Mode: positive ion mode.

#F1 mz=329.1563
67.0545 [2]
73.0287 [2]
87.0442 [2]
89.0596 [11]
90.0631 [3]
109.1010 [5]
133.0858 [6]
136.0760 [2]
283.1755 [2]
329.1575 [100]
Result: Formula candidates: C14H26NaO7+ (58% of fragment height). By mass alone: 109.1010 C8H13+, 89.0596 C4H9O2+, 87.0442 C4H7O2+, 73.0287 C3H5O2+, 67.0545 C5H7+. Elutes at 3.3 min.

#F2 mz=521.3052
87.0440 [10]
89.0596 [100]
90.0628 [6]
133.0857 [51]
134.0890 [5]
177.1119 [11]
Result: Formula candidates: C24H45N2O10+ (78% of fragment height). By mass alone: 89.0596 C4H9O2+, 87.0440 C4H7O2+. Elutes at 2.8 min.

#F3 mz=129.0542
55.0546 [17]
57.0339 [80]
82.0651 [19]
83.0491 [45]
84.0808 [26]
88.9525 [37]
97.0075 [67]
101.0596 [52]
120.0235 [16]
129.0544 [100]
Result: Neutral losses: CO to 101.0596, CH2O2 to 83.0491, C2H2O3 to 55.0546. By mass alone: 101.0596 C5H9O2+, 83.0491 C5H7O+, 57.0339 C3H5O+, 55.0546 C4H7+. Elutes at 2.9 min.

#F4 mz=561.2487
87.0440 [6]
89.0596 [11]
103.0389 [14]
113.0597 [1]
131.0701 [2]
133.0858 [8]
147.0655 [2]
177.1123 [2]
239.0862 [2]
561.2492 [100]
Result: Formula candidates: C21H41N2O15+ (92% of fragment height). By mass alone: 131.0701 C6H11O3+, 113.0597 C6H9O2+, 103.0389 C4H7O3+, 89.0596 C4H9O2+, 87.0440 C4H7O2+. Elutes at 2.9 min.

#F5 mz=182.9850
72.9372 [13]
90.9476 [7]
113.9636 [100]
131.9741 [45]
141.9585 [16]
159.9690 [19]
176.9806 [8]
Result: Likely inorganic or metal-containing ion. Elutes at 3.0 min.

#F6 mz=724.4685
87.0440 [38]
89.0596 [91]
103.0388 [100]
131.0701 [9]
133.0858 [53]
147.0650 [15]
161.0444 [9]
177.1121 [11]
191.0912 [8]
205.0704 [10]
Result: Ion formula probably C32H70NO16+. Elutes at 3.2 min.
Annotated peaks: 87.0440 C4H7O2+; 89.0596 C4H9O2+; 103.0388 C4H7O3+; 131.0701 C6H11O3+; 147.0650 C6H11O4+; 161.0444 C6H9O5+; 177.1121 C8H17O4+; 191.0912 C8H15O5+; 205.0704 C8H13O6+

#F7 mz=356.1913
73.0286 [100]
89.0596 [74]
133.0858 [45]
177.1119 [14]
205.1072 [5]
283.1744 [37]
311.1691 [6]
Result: Likely formula C14H26O9 ([M+NH4]+, ion C14H30NO9+). Elutes at 2.8 min.
Annotated peaks: 73.0286 C3H5O2+; 89.0596 C4H9O2+; 177.1119 C8H17O4+ (C6H13NO5 lost); 205.1072 C9H17O5+ (C5H13NO4 lost); 283.1744 C12H27O7+ (C2H3NO2 lost); 311.1691 C13H27O8+ (CH3NO lost)
Ranked candidates for C14H26O9 [M+NH4]+: 34% O=C(O)CCOCCOCCOCCOCCOCCC(=O)O; 6% O=COCCOCCOCCOCCOCCOCCOC=O (in silico); 60% not listed

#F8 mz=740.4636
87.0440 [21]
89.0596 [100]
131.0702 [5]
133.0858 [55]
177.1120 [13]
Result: Likely HO-PEG16-OH, OCCOCCOCCOCCOCCOCCOCCOCCOCCOCCOCCOCCOCCOCCOCCOCCO (C32H66O17, [M+NH4]+). Elutes at 3.3 min.
Annotated peaks: 87.0440 C4H7O2+; 89.0596 C4H9O2+ from *CCOCCO; 131.0702 C6H11O3+; 177.1120 C8H17O4+ from *CCOCCOCCOCCO
Ranked candidates for C32H66O17 [M+NH4]+: 84% HO-PEG16-OH, OCCOCCOCCOCCOCCOCCOCCOCCOCCOCCOCCOCCOCCOCCOCCOCCO; 16% not listed

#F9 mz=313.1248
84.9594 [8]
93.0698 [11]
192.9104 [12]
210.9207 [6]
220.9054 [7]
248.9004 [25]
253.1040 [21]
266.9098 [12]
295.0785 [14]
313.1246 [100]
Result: Neutral losses: C2H4O2 to 253.1040. By mass alone: 93.0698 C7H9+. Elutes at 3.2 min.

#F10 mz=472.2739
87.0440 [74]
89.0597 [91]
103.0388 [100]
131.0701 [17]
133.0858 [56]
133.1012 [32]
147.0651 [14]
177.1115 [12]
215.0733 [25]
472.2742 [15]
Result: Likely formula C20H38O11 ([M+NH4]+, ion C20H42NO11+). Elutes at 3.1 min.
Annotated peaks: 87.0440 C4H7O2+; 89.0597 C4H9O2+; 103.0388 C4H7O3+; 131.0701 C6H11O3+; 147.0651 C6H11O4+; 177.1115 C8H17O4+; 472.2742 precursor
Ranked candidates for C20H38O11 [M+NH4]+: 15% O=C1COCCOCCOCCOCCOCCOCCOCCOCCOCCO1 (in silico); 3% C=COCCOCCOCCOCCOCCOCCOCCOCCOCC(=O)O; 82% not listed

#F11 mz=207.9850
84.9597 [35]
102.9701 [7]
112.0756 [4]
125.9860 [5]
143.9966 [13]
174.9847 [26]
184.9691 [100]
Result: Likely inorganic or metal-containing ion. Elutes at 2.9 min.

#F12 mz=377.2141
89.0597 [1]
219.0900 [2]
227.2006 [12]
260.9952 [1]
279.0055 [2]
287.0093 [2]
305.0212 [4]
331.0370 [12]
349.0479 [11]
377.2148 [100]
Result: Ion formula C16H34NaO8+; adduct and structure open. This ion alone may not settle the call. Elutes at 2.8 min.

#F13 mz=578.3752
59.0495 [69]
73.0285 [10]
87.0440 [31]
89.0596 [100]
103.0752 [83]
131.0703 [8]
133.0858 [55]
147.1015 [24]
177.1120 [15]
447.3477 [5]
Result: Likely COCCOCCOCCOCCOCCOCCOCCOCCOCCOCCOCCOCCO (C25H52O13, [M+NH4]+). Class: Organooxygen compounds. Elutes at 3.2 min.
Annotated peaks: 59.0495 C3H7O+; 73.0285 C3H5O2+; 87.0440 C4H7O2+; 89.0596 C4H9O2+; 103.0752 C5H11O2+ from *CCOCCOC; 131.0703 C6H11O3+; 147.1015 C7H15O3+ from *CCOCCOCCOC; 177.1120 C8H17O4+
Ranked candidates for C25H52O13 [M+NH4]+: 73% COCCOCCOCCOCCOCCOCCOCCOCCOCCOCCOCCOCCO; 27% not listed

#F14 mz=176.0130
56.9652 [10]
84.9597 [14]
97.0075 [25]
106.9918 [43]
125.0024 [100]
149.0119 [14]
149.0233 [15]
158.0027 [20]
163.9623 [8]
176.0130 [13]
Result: Likely calcium adduct ion: CaC6H6N3O+. Elutes at 2.9 min.

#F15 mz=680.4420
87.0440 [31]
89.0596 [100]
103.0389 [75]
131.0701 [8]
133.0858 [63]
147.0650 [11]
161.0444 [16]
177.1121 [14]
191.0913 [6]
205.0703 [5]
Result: [M+NH4]+ of C30H62O15; a weak lead is OCCOCCOCCOCCOCCOCCOCCCCOCCOCCOCCOCCOCCOCCOCCO or something close to it. Class: Organooxygen compounds. Elutes at 3.1 min.
Annotated peaks: 87.0440 C4H7O2+; 89.0596 C4H9O2+; 103.0389 C4H7O3+; 131.0701 C6H11O3+; 147.0650 C6H11O4+; 161.0444 C6H9O5+; 177.1121 C8H17O4+; 191.0913 C8H15O5+; 205.0703 C8H13O6+
Ranked candidates for C30H62O15 [M+NH4]+: 30% CCOCCOCCOCCOCCOCCOCCOCCOCCOCCOCCOCCOCCOCCOCCO; 17% OCCOCCOCCOCCOCCOCCOCCCCOCCOCCOCCOCCOCCOCCOCCO; 53% not listed

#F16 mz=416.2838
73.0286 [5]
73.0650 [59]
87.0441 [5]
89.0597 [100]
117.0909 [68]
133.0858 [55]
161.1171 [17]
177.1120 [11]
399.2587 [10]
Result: Likely 3,6,9,12,15,18,21,24-octaoxahexacosan-1-ol, CCOCCOCCOCCOCCOCCOCCOCCOCCO (C18H38O9, [M+NH4]+). Elutes at 3.0 min.
Annotated peaks: 73.0286 C3H5O2+; 73.0650 C4H9O+ from *CCOCC; 87.0441 C4H7O2+; 89.0597 C4H9O2+; 117.0909 C6H13O2+ from *CCOCCOCC; 161.1171 C8H17O3+ from *CCOCCOCCOCC; 177.1120 C8H17O4+; 399.2587 C18H39O9+ (NH3 lost)
Ranked candidates for C18H38O9 [M+NH4]+: 74% 3,6,9,12,15,18,21,24-octaoxahexacosan-1-ol, CCOCCOCCOCCOCCOCCOCCOCCOCCO; 26% not listed

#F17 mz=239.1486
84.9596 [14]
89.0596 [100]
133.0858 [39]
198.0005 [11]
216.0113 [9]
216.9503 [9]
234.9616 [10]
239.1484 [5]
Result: Likely pentaethylene glycol, OCCOCCOCCOCCOCCO (C10H22O6, [M+H]+). Elutes at 3.1 min.
Annotated peaks: 89.0596 C4H9O2+ from *CCOCCO; 239.1484 precursor
Ranked candidates for C10H22O6 [M+H]+: 87% pentaethylene glycol, OCCOCCOCCOCCOCCO; 13% not listed

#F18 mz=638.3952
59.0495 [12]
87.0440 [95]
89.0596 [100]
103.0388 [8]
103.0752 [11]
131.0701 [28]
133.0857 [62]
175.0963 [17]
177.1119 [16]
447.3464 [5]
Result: Likely formula C27H56O15 ([M+NH4]+, ion C27H60NO15+). Elutes at 3.1 min.
Annotated peaks: 59.0495 C3H7O+; 87.0440 C4H7O2+; 89.0596 C4H9O2+; 103.0388 C4H7O3+; 103.0752 C5H11O2+; 131.0701 C6H11O3+; 175.0963 C8H15O4+; 177.1119 C8H17O4+

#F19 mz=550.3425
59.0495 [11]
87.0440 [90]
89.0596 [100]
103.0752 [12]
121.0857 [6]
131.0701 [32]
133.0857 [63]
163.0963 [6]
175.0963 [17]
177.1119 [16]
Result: Likely formula C23H48O13 ([M+NH4]+, ion C23H52NO13+). Elutes at 2.9 min.
Annotated peaks: 59.0495 C3H7O+; 87.0440 C4H7O2+; 89.0596 C4H9O2+; 103.0752 C5H11O2+; 121.0857 C5H13O3+; 131.0701 C6H11O3+; 163.0963 C7H15O4+; 175.0963 C8H15O4+; 177.1119 C8H17O4+

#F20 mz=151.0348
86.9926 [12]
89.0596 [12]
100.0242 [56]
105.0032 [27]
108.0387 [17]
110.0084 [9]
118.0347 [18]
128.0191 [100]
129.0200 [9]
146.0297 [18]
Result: Likely magnesium adduct ion: MgC5H7N2O2+. Elutes at 2.9 min.

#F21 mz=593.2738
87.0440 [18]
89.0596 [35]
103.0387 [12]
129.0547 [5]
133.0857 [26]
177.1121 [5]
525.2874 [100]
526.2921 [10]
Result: By mass alone: 103.0387 C4H7O3+, 89.0596 C4H9O2+, 87.0440 C4H7O2+. Elutes at 2.9 min.

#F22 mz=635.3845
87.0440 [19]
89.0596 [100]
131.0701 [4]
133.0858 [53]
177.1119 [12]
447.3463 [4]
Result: Likely HO-PEG14-OH, OCCOCCOCCOCCOCCOCCOCCOCCOCCOCCOCCOCCOCCOCCO (C28H58O15, [M+H]+). Elutes at 3.1 min.
Annotated peaks: 87.0440 C4H7O2+; 89.0596 C4H9O2+ from *CCOCCO; 131.0701 C6H11O3+; 177.1119 C8H17O4+ from *CCOCCOCCOCCO
Ranked candidates for C28H58O15 [M+H]+: 83% HO-PEG14-OH, OCCOCCOCCOCCOCCOCCOCCOCCOCCOCCOCCOCCOCCOCCO; 17% not listed

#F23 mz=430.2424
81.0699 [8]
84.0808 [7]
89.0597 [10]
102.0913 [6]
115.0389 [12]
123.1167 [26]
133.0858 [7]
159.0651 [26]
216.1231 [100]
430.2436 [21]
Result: Likely COC(=O)CCC(=O)OCCN1C(C)(C)CC(OC(=O)CCC(=O)OC)CC1(C)C (C21H35NO8, [M+H]+). Class: Carboxylic acids and derivatives. Elutes at 3.2 min.
Annotated peaks: 81.0699 C6H9+; 84.0808 C5H10N+ tetrahydropyridinium (piperidine type); 89.0597 C4H9O2+ from *CCC(=O)OC; 102.0913 C5H12NO+; 115.0389 C5H7O3+ from *C(=O)CCC(=O)OC; 123.1167 C9H15+; 159.0651 C7H11O4+ from *CCOC(=O)CCC(=O)OC; 216.1231 C10H18NO4+; 430.2436 precursor
Ranked candidates for C21H35NO8 [M+H]+: 77% COC(=O)CCC(=O)OCCN1C(C)(C)CC(OC(=O)CCC(=O)OC)CC1(C)C; 23% not listed

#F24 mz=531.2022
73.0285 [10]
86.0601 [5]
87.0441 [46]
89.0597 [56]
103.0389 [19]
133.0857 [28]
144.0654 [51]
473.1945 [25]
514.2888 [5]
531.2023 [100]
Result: Formula candidates: C19H35N2O15+ (77% of fragment height). By mass alone: 144.0654 C6H10NO3+, 103.0389 C4H7O3+, 89.0597 C4H9O2+, 87.0441 C4H7O2+, 86.0601 C4H8NO+, 73.0285 C3H5O2+. Elutes at 2.8 min.

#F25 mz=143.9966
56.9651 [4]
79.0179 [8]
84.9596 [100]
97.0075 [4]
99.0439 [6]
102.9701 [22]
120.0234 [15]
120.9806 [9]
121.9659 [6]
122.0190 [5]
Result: Likely inorganic or metal-containing ion. Elutes at 2.9 min.

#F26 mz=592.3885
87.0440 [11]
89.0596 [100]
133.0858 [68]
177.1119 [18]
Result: Likely formula C26H54O13 ([M+NH4]+, ion C26H58NO13+). Class: Organooxygen compounds. Elutes at 2.9 min.
Annotated peaks: 87.0440 C4H7O2+; 89.0596 C4H9O2+; 177.1119 C8H17O4+
Ranked candidates for C26H54O13 [M+NH4]+: 43% CCOCCOCCOCCOCCOCCOCCOCCOCCOCCOCCOCCOCCO; 5% OCCOCCOCCOCCOCCOCCCCOCCOCCOCCOCCOCCOCCO; 52% not listed

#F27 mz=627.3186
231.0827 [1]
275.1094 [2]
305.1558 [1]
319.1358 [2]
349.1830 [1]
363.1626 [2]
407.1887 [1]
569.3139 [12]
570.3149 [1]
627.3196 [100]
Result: Ion formula probably C26H52NaO15+. This scan alone may not settle the call. Elutes at 3.0 min.
Annotated peaks: 231.0827 C8H16NaO6+; 275.1094 C10H20NaO7+; 305.1558 C12H26NaO7+; 319.1358 C12H24NaO8+; 349.1830 C14H30NaO8+; 363.1626 C14H28NaO9+; 407.1887 C16H32NaO10+; 627.3196 precursor

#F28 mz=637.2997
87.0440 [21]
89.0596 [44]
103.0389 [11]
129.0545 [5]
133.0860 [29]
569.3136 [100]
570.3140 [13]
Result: By mass alone: 103.0389 C4H7O3+, 89.0596 C4H9O2+, 87.0440 C4H7O2+. Elutes at 3.0 min.

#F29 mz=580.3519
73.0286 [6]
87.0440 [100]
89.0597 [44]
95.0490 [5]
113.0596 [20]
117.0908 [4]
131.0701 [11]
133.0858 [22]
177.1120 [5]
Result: Ion formula probably C24H54NO14+. Elutes at 2.8 min.
Annotated peaks: 73.0286 C3H5O2+; 87.0440 C4H7O2+; 89.0597 C4H9O2+; 95.0490 C6H7O+; 113.0596 C6H9O2+; 117.0908 C6H13O2+; 131.0701 C6H11O3+; 177.1120 C8H17O4+
Ranked candidates for C24H50O14 [M+NH4]+: 20% OCCOCCOCCOCCOCCOCCOCCOCCOCCOCCOCCOCCOO; 4% OCCOCCOCCOCCOCCOCCOOCCOCCOCCOCCOCCOCCO; 76% not listed

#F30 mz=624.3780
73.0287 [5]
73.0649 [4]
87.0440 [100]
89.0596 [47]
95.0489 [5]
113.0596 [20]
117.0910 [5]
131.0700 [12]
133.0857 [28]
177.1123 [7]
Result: By mass alone: 131.0700 C6H11O3+, 113.0596 C6H9O2+, 89.0596 C4H9O2+, 87.0440 C4H7O2+, 73.0287 C3H5O2+. Elutes at 2.9 min.

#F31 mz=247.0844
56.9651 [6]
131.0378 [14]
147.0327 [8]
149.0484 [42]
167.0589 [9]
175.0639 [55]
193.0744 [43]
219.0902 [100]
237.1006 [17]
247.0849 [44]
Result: Likely calcium adduct ion: CaC10H18NO2Na+. Elutes at 2.8 min.

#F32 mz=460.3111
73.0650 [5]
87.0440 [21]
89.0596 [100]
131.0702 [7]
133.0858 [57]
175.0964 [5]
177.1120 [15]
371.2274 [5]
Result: Likely formula C20H42O10 ([M+NH4]+, ion C20H46NO10+). Class: Organooxygen compounds. Elutes at 3.1 min.
Annotated peaks: 73.0650 C4H9O+; 87.0440 C4H7O2+; 89.0596 C4H9O2+; 131.0702 C6H11O3+; 175.0964 C8H15O4+; 177.1120 C8H17O4+; 371.2274 C16H35O9+ (C4H11NO lost)
Ranked candidates for C20H42O10 [M+NH4]+: 49% PEG-10EO, CCOCCOCCOCCOCCOCCOCCOCCOCCOCCO; 51% not listed

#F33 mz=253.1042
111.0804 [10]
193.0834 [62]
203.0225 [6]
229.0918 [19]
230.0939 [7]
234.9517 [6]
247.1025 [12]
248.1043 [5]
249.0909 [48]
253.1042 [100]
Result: Likely formula C11H18O5 ([M+Na]+, ion C11H18NaO5+). Elutes at 3.2 min.

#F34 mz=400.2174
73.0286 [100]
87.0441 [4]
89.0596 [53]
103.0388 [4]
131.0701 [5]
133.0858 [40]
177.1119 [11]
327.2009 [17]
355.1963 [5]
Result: Ion formula probably C16H34NO10+. Elutes at 3.0 min.
Annotated peaks: 73.0286 C3H5O2+; 87.0441 C4H7O2+; 89.0596 C4H9O2+; 103.0388 C4H7O3+; 131.0701 C6H11O3+; 177.1119 C8H17O4+; 327.2009 C14H31O8+ (C2H3NO2 lost); 355.1963 C15H31O9+ (CH3NO lost)
Ranked candidates for C16H30O10 [M+NH4]+: 38% O=C(O)CCOCCOCCOCCOCCOCCOCCC(=O)O; 3% O=COCCOCCOCCOCCOCCOCCOCCOC=O (in silico); 59% not listed

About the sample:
Sample origin: Homo sapiens
Mass spectrometer: Q Exactive
Study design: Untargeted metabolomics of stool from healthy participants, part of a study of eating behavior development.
Method: C18 RP-UHPLC, Q Exactive, positive mode
Extract: ethanol-water (9:1)
Clinical group: healthy
Material: stool
Project: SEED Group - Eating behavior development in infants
Tags: Metabolomics
